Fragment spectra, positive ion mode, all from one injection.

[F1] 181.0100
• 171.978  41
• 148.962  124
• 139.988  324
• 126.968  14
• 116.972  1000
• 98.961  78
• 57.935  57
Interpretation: Likely inorganic or metal-containing ion. (p = 0.80). Elutes at 11.6 min.

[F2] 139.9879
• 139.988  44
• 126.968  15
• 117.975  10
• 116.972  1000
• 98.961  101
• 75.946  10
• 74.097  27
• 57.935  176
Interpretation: Likely inorganic or metal-containing ion. A better scan would help confirm this. (p = 0.78). Elutes at 11.6 min.

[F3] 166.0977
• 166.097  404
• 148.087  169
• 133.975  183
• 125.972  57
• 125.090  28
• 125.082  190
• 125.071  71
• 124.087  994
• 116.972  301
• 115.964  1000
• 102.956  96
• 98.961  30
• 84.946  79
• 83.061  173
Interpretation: The ion is C8H12N3O+. A better scan would help confirm this. Elutes at 11.6 min.

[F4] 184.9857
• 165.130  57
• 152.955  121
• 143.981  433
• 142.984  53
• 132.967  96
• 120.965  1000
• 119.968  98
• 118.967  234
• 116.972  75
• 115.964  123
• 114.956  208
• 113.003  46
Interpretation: Likely inorganic or metal-containing ion. (p = 0.80). Elutes at 11.5 min.

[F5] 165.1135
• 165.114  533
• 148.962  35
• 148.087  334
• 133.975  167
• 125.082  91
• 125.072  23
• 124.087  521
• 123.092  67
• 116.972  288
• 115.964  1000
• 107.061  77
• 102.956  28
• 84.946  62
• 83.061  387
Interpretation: Best ion formula, uncertain: C8H13N4+. Elutes at 11.2 min.

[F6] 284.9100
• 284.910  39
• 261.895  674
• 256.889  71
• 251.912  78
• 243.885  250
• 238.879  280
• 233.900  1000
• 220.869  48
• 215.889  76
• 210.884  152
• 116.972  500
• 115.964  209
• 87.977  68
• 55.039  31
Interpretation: Likely inorganic or metal-containing ion. (p = 0.80). Elutes at 11.3 min.

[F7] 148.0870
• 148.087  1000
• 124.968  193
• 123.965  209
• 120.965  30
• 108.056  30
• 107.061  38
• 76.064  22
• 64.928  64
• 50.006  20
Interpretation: Best ion formula, uncertain: C8H10N3+. Elutes at 11.3 min.

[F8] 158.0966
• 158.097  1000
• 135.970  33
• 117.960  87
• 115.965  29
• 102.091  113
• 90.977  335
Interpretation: Likely inorganic or metal-containing ion. A better scan would help confirm this. (p = 0.78). Elutes at 11.3 min.

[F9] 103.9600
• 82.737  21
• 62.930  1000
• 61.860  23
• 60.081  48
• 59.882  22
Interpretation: Likely inorganic or metal-containing ion. A better scan would help confirm this. (p = 0.78). Elutes at 11.2 min.

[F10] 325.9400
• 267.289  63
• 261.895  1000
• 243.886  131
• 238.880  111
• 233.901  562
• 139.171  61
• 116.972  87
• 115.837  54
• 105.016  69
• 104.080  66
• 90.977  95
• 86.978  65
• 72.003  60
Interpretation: Likely inorganic or metal-containing ion. (p = 0.80). Elutes at 11.2 min.

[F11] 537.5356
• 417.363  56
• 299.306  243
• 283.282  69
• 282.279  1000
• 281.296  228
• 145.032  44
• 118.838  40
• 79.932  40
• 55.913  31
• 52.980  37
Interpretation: Tentatively N-[2-(hexadecanoylamino)ethyl]hexadecanamide, CCCCCCCCCCCCCCCC(=O)NCCNC(=O)CCCCCCCCCCCCCCC or a related isomer (C34H68N2O2, [M+H]+). Likely class: Fatty Acyls. (p = 0.67). Elutes at 11.6 min.
Ranked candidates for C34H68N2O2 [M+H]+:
  N-[2-(hexadecanoylamino)ethyl]hexadecanamide, CCCCCCCCCCCCCCCC(=O)NCCNC(=O)CCCCCCCCCCCCCCC (67%)
  not listed (33%)
Peak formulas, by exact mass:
  299.306 C18H39N2O+
  282.279 C18H36NO+
  281.296 C18H37N2+

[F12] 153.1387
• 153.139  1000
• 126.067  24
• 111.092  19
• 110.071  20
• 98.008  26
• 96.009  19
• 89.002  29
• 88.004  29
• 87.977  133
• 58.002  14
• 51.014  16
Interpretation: Best ion formula, uncertain: C9H17N2+. A better scan would help confirm this. Elutes at 11.3 min.

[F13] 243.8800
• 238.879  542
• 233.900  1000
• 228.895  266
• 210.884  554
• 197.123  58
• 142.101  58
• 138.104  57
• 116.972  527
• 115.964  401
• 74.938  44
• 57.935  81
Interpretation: Likely inorganic or metal-containing ion. (p = 0.80). Elutes at 11.6 min.

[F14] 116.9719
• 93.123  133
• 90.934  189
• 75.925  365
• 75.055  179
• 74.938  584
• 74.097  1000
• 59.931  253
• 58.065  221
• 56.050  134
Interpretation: Likely inorganic or metal-containing ion. A better scan would help confirm this. (p = 0.78). Elutes at 11.6 min.

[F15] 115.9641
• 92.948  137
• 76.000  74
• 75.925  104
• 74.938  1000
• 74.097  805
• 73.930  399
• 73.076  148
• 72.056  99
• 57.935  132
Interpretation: Likely inorganic or metal-containing ion. (p = 0.80). Elutes at 11.6 min.

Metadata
Sample origin: Mus musculus
Mass spectrometer: Q Exactive
Preparation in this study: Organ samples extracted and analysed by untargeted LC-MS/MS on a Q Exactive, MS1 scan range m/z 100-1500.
Sex: female
Dataset: ABX 3D Mouse Plates 22-28
